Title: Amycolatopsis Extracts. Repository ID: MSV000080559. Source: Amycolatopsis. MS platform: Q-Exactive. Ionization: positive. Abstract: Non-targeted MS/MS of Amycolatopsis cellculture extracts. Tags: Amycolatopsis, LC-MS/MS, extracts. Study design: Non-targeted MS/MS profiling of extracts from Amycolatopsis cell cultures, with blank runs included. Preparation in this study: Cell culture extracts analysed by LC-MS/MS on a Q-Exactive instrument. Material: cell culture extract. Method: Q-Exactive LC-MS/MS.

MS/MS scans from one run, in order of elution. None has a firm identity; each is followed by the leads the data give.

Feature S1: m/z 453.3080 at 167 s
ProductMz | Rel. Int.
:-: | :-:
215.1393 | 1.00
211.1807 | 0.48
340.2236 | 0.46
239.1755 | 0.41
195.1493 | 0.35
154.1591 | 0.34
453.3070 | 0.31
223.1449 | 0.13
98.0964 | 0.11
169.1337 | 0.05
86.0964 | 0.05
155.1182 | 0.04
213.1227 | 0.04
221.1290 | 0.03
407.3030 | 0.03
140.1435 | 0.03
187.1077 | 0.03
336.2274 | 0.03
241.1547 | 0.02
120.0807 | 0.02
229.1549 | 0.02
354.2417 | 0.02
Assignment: Ion C23H41N4O5+, likely [M+H]+ of C23H40N4O5; structure open.
Annotated peaks: 453.3070 precursor; 340.2236 C17H30N3O4+; 239.1755 C13H23N2O2+; 223.1449 C12H19N2O2+; 215.1393 C10H19N2O3+; 211.1807 C12H23N2O+; 195.1493 C11H19N2O+; 169.1337 C9H17N2O+; 155.1182 C8H15N2O+; 154.1591 C10H20N+; 98.0964 C6H12N+; 86.0964 C5H12N+

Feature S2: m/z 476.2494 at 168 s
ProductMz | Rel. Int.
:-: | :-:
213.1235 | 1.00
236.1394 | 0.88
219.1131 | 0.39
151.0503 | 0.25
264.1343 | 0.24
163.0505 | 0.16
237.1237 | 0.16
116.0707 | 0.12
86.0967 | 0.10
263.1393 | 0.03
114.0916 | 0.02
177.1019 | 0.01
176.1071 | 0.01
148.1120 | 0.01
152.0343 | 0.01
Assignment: By mass alone: 116.0707 C5H10NO2+, 86.0967 C5H12N+. No confident formula. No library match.

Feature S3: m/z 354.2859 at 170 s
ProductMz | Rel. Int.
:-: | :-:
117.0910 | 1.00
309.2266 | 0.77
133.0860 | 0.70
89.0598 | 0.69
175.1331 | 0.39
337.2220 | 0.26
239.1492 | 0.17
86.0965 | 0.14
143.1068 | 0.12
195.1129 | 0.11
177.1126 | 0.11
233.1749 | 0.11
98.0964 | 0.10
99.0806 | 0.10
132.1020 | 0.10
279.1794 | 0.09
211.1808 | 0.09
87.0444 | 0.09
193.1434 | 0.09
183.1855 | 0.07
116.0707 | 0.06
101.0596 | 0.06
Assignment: Ion C17H40NO6+, likely [M+NH4]+ of C17H36O6; structure open.
Annotated peaks: 309.2266 C15H33O6+ (C2H7N lost); 239.1492 C10H23O6+; 193.1434 C9H21O4+; 177.1126 C8H17O4+; 175.1331 C9H19O3+; 143.1068 C8H15O2+; 133.0860 C6H13O3+; 117.0910 C6H13O2+; 101.0596 C5H9O2+; 99.0806 C6H11O+; 89.0598 C4H9O2+; 87.0444 C4H7O2+
Ranked candidates for C17H36O6 [M+NH4]+: 12% CCOCC(C)OCC(C)OCC(C)OCC(C)OCC(C)O; 5% CCOC(C)COC(C)COC(C)COC(C)COC(C)CO; 83% not listed

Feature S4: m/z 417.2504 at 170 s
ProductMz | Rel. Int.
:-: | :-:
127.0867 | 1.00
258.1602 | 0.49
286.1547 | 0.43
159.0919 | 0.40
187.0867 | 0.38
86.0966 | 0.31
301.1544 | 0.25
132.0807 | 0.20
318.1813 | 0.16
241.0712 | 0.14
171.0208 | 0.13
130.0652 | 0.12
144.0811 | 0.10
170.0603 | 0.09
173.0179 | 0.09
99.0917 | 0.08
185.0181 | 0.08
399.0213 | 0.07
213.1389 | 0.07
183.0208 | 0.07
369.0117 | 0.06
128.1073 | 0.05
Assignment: Ion C22H33N4O4+, likely [M+H]+ of C22H32N4O4; structure open. Class: Polypeptides.
Annotated peaks: 318.1813 C17H24N3O3+ (C5H9NO lost); 301.1544 C17H21N2O3+; 286.1547 C16H20N3O2+; 258.1602 C15H20N3O+; 213.1389 C14H17N2+; 187.0867 C11H11N2O+; 170.0603 C11H8NO+; 159.0919 C10H11N2+; 144.0811 C10H10N+; 132.0807 C9H10N+; 130.0652 C9H8N+; 128.1073 C7H14NO+; 127.0867 C6H11N2O+; 99.0917 C5H11N2+; 86.0966 C5H12N+
Ranked candidates for C22H32N4O4 [M+H]+: 8% CC(C)CC(NC(=O)C(Cc1c[nH]c2ccccc12)NC(=O)C(N)C(C)C)C(=O)O; 5% CCC(C)C(NC(=O)C(Cc1c[nH]c2ccccc12)NC(=O)C(N)C(C)C)C(=O)O; 87% not listed

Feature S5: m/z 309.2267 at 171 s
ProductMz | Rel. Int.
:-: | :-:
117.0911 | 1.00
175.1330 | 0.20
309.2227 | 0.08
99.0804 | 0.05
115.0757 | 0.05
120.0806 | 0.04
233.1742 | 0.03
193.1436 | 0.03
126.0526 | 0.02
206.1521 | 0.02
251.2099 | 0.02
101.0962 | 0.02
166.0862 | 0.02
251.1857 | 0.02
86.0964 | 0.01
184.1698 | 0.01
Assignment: [M+H]+ of C15H32O6; a weak lead is PPG (5), CC(O)COC(C)COC(C)COC(C)COC(C)CO or something close to it. Class: Organooxygen compounds.
Annotated peaks: 175.1330 C9H19O3+; 117.0911 C6H13O2+; 115.0757 C6H11O2+; 99.0804 C6H11O+
Ranked candidates for C15H32O6 [M+H]+: 20% PPG (5), CC(O)COC(C)COC(C)COC(C)COC(C)CO; 10% OCCCOCCCOCCCOCCCOCCCO; 8% CC(O)COCC(C)OC(C)COCC(C)OC(C)CO; 5% CC(O)COC(C)COCC(C)OCC(C)OCC(C)O; 3% CC(O)COCC(C)OCC(C)OCC(C)OCC(C)O (in silico); 54% not listed

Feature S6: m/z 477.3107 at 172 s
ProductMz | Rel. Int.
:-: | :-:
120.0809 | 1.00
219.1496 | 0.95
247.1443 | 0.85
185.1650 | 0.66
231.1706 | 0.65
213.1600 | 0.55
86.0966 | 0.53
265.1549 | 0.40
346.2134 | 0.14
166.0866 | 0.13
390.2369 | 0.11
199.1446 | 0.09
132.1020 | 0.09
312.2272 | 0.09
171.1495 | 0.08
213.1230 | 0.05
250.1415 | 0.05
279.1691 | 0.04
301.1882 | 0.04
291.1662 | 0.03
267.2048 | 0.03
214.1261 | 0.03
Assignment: By mass alone: 171.1495 C9H19N2O+, 132.1020 C6H14NO2+, 120.0809 C8H10N+, 86.0966 C5H12N+. Commonly read as 120.0809 (phenylalanine immonium), 86.0966 (leucine or isoleucine immonium), though other structures fit. Ranked ion formulas (unconfirmed): C30H41N2O3+ (82% of fragment height). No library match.

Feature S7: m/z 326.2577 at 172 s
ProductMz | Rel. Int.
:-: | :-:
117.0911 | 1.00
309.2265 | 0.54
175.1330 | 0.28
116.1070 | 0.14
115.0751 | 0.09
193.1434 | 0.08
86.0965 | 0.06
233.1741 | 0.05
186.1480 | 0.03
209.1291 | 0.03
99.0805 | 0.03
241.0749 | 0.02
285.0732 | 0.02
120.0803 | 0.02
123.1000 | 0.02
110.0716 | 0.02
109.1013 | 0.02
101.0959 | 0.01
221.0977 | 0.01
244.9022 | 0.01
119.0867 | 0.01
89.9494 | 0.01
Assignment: By mass alone: 117.0911 C6H13O2+, 116.1070 C6H14NO+, 86.0965 C5H12N+. No confident formula. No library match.

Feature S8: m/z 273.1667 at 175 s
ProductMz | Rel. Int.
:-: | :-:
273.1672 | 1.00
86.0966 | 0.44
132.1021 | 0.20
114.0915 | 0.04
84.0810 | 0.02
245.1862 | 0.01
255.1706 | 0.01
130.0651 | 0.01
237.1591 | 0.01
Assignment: No confident formula. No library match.

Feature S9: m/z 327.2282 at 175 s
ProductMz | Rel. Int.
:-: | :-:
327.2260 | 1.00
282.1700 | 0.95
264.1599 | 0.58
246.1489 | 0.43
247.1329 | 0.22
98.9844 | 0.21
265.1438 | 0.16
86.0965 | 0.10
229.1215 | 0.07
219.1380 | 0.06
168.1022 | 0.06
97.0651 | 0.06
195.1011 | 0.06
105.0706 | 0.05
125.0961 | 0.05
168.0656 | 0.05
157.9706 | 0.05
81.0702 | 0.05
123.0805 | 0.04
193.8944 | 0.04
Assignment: Mass differences fit C2H7N to 282.1700. Ranked ion formulas (unconfirmed): C17H31N2O4+ (70% of fragment height). Assuming C17H31N2O4+: fragment formulas: 282.1700 C15H24NO4+, 264.1599 C15H22NO3+, 246.1489 C15H20NO2+, 219.1380 C14H19O2+, 195.1011 C11H15O3+, 168.1022 C9H14NO2+, 168.0656 C8H10NO3+, 125.0961 C8H13O+, 123.0805 C8H11O+, 105.0706 C8H9+, 97.0651 C6H9O+, 86.0965 C5H12N+, 81.0702 C6H9+. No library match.

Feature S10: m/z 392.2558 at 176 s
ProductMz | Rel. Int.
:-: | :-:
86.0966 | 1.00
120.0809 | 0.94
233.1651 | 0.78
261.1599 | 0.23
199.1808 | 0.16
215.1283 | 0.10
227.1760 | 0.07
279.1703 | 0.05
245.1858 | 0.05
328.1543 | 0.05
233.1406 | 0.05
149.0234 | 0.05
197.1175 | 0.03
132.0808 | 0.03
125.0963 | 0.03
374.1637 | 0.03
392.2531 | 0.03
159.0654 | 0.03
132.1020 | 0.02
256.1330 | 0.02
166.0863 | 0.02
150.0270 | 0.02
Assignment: [M+H]+ of C21H33N3O4; a weak lead is Leu-Ile-Phe, CCC(C)C(NC(=O)C(N)CC(C)C)C(=O)NC(Cc1ccccc1)C(=O)O or something close to it. Class: Polypeptides.
Annotated peaks: 392.2531 precursor; 279.1703 C15H23N2O3+; 261.1599 C15H21N2O2+; 245.1858 C12H25N2O3+; 233.1651 C14H21N2O+; 227.1760 C12H23N2O2+; 215.1283 C11H19O4+; 199.1808 C11H23N2O+; 149.0234 C8H5O3+; 120.0809 C8H10N+; 86.0966 C5H12N+
Ranked candidates for C21H33N3O4 [M+H]+: 14% Leu-Leu-Phe, CC(C)CC(N)C(=O)NC(CC(C)C)C(=O)NC(Cc1ccccc1)C(=O)O; 5% Ile-Leu-Phe, CCC(C)C(N)C(=O)NC(CC(C)C)C(=O)NC(Cc1ccccc1)C(=O)O; 4% Ile-Ile-Phe, CCC(C)C(N)C(=O)NC(C(=O)NC(Cc1ccccc1)C(=O)O)C(C)CC; 3% Leu-Ile-Phe, CCC(C)C(NC(=O)C(N)CC(C)C)C(=O)NC(Cc1ccccc1)C(=O)O; 74% not listed

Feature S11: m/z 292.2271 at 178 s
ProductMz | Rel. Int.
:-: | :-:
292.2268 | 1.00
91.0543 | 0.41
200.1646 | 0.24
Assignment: Ion C18H30NO2+, likely [M+H]+ of C18H29NO2; structure open.
Annotated peaks: 292.2268 precursor; 200.1646 C11H22NO2+ (C7H8 lost); 91.0543 C7H7+

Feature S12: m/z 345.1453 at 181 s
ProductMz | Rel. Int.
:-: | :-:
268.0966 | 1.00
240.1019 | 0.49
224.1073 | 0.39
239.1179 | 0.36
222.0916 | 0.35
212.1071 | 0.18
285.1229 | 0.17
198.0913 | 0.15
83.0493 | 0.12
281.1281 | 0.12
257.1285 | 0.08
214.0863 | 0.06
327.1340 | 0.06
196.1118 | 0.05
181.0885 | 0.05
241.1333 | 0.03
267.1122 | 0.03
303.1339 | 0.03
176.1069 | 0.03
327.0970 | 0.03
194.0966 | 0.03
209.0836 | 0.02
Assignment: Ion formula probably C18H21N2O5+.
Annotated peaks: 327.1340 C18H19N2O4+ (H2O lost); 285.1229 C16H17N2O3+ (C2H4O2 lost); 281.1281 C17H17N2O2+ (CH2O2 + H2O lost); 268.0966 C16H14NO3+ (C2H7NO2 lost); 257.1285 C15H17N2O2+ (C3H4O3 lost); 240.1019 C15H14NO2+; 239.1179 C15H15N2O+; 224.1073 C15H14NO+; 222.0916 C15H12NO+; 214.0863 C13H12NO2+; 212.1071 C14H14NO+; 198.0913 C13H12NO+; 196.1118 C14H14N+; 83.0493 C5H7O+

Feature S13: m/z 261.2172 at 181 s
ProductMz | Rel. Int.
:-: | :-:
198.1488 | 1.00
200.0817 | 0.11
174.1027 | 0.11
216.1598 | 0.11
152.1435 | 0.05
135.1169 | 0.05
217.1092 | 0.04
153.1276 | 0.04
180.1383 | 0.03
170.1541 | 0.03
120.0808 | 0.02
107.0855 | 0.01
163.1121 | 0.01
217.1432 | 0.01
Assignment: Ion C13H29N2O3+, likely [M+NH4]+ of C13H25NO3; structure open.
Annotated peaks: 216.1598 C11H22NO3+ (C2H7N lost); 198.1488 C11H20NO2+ (C2H9NO lost); 152.1435 C10H18N+; 135.1169 C10H15+
Ranked candidates for C13H25NO3 [M+NH4]+: 17% CN(C)C(=O)CCCCCCCCCC(=O)O (in silico); 5% 11-(ethylamino)-11-oxoundecanoic acid, CCNC(=O)CCCCCCCCCC(=O)O; 78% not listed

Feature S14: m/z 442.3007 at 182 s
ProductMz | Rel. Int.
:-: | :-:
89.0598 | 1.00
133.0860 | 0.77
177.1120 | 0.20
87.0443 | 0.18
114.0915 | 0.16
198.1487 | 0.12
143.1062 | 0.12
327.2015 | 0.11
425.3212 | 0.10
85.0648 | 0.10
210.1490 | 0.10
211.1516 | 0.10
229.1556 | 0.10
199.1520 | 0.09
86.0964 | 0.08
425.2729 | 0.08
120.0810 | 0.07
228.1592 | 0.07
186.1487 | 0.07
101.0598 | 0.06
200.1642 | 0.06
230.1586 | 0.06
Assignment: Ranked ion formulas (unconfirmed): C20H44NO9+ (84% of fragment height). Assuming C20H44NO9+: peaks explained: 425.2729 C20H41O9+, 327.2015 C14H31O8+, 228.1592 C12H22NO3+, 210.1490 C12H20NO2+, 200.1642 C11H22NO2+, 198.1487 C11H20NO2+, 186.1487 C10H20NO2+, 177.1120 C8H17O4+, 143.1062 C8H15O2+, 133.0860 C6H13O3+, 101.0598 C5H9O2+, 89.0598 C4H9O2+, 87.0443 C4H7O2+, 85.0648 C5H9O+. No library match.

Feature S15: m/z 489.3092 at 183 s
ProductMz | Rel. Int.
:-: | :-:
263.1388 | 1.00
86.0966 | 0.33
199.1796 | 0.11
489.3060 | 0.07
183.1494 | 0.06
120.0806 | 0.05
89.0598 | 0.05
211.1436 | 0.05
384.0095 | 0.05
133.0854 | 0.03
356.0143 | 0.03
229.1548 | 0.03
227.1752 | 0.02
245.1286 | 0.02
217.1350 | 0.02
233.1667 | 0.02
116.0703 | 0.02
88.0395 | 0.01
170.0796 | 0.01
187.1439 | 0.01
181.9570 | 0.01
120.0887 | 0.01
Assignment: Ion C26H41N4O5+, likely [M+H]+ of C26H40N4O5; structure open.
Annotated peaks: 489.3060 precursor; 263.1388 C14H19N2O3+; 211.1436 C11H19N2O2+; 199.1796 C11H23N2O+; 183.1494 C10H19N2O+; 120.0806 C8H10N+; 86.0966 C5H12N+

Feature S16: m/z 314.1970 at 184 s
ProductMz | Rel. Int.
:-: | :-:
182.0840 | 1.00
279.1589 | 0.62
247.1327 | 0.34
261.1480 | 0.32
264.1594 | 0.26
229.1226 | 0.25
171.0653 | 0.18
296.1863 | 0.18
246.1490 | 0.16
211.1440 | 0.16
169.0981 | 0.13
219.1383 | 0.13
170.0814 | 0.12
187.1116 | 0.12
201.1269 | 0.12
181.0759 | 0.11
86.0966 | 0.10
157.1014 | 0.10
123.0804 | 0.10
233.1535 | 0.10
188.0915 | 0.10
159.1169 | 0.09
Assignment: Ion formula C16H28NO5+; adduct and structure open.
Annotated peaks: 296.1863 C16H26NO4+ (H2O lost); 279.1589 C16H23O4+ (H2O + NH3 lost); 264.1594 C15H22NO3+ (CH6O2 lost); 261.1480 C16H21O3+ (2 H2O + NH3 lost); 247.1327 C15H19O3+ (CH9NO2 lost); 246.1490 C15H20NO2+ (CH8O3 lost); 233.1535 C15H21O2+ (CH7NO3 lost); 229.1226 C15H17O2+ (CH11NO3 lost); 219.1383 C14H19O2+ (C2H9NO3 lost); 201.1269 C14H17O+; 188.0915 C8H14NO4+; 187.1116 C13H15O+; 171.0653 C8H11O4+; 170.0814 C8H12NO3+; 159.1169 C12H15+; 157.1014 C12H13+; 123.0804 C8H11O+; 86.0966 C5H12N+

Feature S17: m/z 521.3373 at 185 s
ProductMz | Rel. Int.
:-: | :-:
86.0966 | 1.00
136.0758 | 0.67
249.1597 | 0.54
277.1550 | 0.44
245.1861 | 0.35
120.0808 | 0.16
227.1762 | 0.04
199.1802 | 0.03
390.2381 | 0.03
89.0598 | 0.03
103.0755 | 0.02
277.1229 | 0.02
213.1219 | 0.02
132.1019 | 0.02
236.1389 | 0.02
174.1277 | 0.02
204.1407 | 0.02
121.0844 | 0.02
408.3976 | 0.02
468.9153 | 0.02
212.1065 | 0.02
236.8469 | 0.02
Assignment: Ranked ion formulas (unconfirmed): C32H45N2O4+ (84% of fragment height). If right, neutral C32H44N2O4, [M+H]+. Assuming C32H45N2O4+: fragments: 277.1550 C15H21N2O3+, 249.1597 C14H21N2O2+, 245.1861 C12H25N2O3+, 136.0758 C8H10NO+, 120.0808 C8H10N+, 86.0966 C5H12N+. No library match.

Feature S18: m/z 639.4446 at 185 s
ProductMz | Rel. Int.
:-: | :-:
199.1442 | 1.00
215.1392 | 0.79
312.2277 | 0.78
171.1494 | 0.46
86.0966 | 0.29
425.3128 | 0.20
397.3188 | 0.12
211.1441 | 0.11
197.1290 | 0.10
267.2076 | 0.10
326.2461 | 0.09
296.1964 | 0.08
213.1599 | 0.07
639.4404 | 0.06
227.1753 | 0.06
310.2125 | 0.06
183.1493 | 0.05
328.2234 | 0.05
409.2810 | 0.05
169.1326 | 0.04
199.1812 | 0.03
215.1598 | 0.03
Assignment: Ion C32H59N6O7+, likely [M+H]+ of C32H58N6O7; structure open.
Annotated peaks: 639.4404 precursor; 425.3128 C22H41N4O4+; 409.2810 C21H37N4O4+; 328.2234 C16H30N3O4+; 312.2277 C16H30N3O3+; 310.2125 C16H28N3O3+; 296.1964 C15H26N3O3+; 267.2076 C15H27N2O2+; 227.1753 C12H23N2O2+; 215.1392 C10H19N2O3+; 213.1599 C11H21N2O2+; 211.1441 C11H19N2O2+; 199.1442 C10H19N2O2+; 197.1290 C10H17N2O2+; 183.1493 C10H19N2O+; 171.1494 C9H19N2O+; 86.0966 C5H12N+
Ranked candidates for C32H58N6O7 [M+H]+: 20% CCC(C)C(NC(=O)C(CC(C)C)NC(=O)C(NC(=O)C(N)C(C)C)C(C)C)C(=O)N1CCCC1C(=O)NC(C(=O)O)C(C)C; 4% CCC(C)C1NC(=O)C(C(C)C)NC(=O)C(C(C)C)NC(=O)C(C(C)C)N(C)C(=O)C(C(C)O)NC(=O)C(CC(C)C)NC1=O (in silico); 76% not listed

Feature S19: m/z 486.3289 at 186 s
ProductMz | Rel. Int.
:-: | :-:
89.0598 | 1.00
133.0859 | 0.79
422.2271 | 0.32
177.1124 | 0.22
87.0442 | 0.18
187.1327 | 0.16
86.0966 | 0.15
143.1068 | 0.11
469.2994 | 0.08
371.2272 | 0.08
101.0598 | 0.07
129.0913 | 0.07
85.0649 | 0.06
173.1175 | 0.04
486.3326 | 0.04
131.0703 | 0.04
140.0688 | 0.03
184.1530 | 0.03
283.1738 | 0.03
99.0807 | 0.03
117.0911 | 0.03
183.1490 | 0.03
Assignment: Ion C22H48NO10+, likely [M+NH4]+ of C22H44O10; structure open. Class: Organooxygen compounds.
Annotated peaks: 486.3326 precursor; 469.2994 C22H45O10+ (NH3 lost); 371.2272 C16H35O9+; 187.1327 C10H19O3+; 177.1124 C8H17O4+; 143.1068 C8H15O2+; 133.0859 C6H13O3+; 129.0913 C7H13O2+; 101.0598 C5H9O2+; 89.0598 C4H9O2+; 87.0442 C4H7O2+; 85.0649 C5H9O+

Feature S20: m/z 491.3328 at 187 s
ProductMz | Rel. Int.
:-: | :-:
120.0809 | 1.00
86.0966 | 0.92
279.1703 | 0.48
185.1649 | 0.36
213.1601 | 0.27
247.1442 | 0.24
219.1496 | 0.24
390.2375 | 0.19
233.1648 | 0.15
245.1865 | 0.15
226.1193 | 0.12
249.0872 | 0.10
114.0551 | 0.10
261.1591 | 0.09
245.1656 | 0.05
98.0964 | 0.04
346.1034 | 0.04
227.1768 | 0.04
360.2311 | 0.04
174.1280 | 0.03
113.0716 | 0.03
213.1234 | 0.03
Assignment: By mass alone: 120.0809 C8H10N+, 114.0551 C5H8NO2+, 86.0966 C5H12N+. Commonly read as 120.0809 (phenylalanine immonium), 86.0966 (leucine or isoleucine immonium), though other structures fit. Ranked ion formulas (unconfirmed): C24H47N2O8+ (87% of fragment height). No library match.

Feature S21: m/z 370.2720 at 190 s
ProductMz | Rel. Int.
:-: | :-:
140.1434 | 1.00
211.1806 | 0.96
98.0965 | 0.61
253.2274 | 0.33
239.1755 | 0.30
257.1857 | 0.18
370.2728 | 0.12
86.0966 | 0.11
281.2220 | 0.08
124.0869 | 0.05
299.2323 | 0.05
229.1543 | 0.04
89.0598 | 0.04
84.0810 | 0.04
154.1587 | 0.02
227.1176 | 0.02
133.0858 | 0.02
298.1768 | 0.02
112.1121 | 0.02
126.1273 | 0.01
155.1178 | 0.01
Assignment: Ion formula probably C19H36N3O4+. This scan alone may not settle the call.
Annotated peaks: 370.2728 precursor; 299.2323 C16H31N2O3+ (C3H5NO lost); 281.2220 C16H29N2O2+ (C3H7NO2 lost); 257.1857 C13H25N2O3+; 253.2274 C15H29N2O+; 239.1755 C13H23N2O2+; 229.1543 C11H21N2O3+; 211.1806 C12H23N2O+; 140.1434 C9H18N+; 124.0869 C6H10N3+; 98.0965 C6H12N+; 86.0966 C5H12N+

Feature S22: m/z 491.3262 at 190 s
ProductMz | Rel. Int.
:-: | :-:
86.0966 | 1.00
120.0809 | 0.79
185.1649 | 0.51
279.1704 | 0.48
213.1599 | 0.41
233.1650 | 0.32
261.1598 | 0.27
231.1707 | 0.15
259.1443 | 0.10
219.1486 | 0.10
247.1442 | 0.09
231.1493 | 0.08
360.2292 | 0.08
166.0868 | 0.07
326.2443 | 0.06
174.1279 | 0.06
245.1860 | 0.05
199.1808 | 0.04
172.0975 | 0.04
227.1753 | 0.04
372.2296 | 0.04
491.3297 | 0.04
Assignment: [M+H]+ of C26H42N4O5; a weak lead is CC(C)CC(N)C(=O)NC(CC(C)C)C(=O)NC(C(=O)NC(Cc1ccccc1)C(=O)O)C(C)C or something close to it. Class: Polypeptides.
Annotated peaks: 360.2292 C20H30N3O3+; 326.2443 C17H32N3O3+; 279.1704 C15H23N2O3+; 261.1598 C15H21N2O2+; 259.1443 C15H19N2O2+; 247.1442 C14H19N2O2+; 245.1860 C12H25N2O3+; 233.1650 C14H21N2O+; 231.1707 C11H23N2O3+; 231.1493 C14H19N2O+; 227.1753 C12H23N2O2+; 219.1486 C13H19N2O+; 213.1599 C11H21N2O2+; 199.1808 C11H23N2O+; 185.1649 C10H21N2O+; 174.1279 C12H16N+; 172.0975 C8H14NO3+; 166.0868 C9H12NO2+; 120.0809 C8H10N+; 86.0966 C5H12N+
Ranked candidates for C26H42N4O5 [M+H]+: 6% CC(C)CC(N)C(=O)NC(C(=O)NC(CC(C)C)C(=O)NC(Cc1ccccc1)C(=O)O)C(C)C (in silico); 5% CC(C)CC(N)C(=O)NC(CC(C)C)C(=O)NC(C(=O)NC(Cc1ccccc1)C(=O)O)C(C)C; 89% not listed
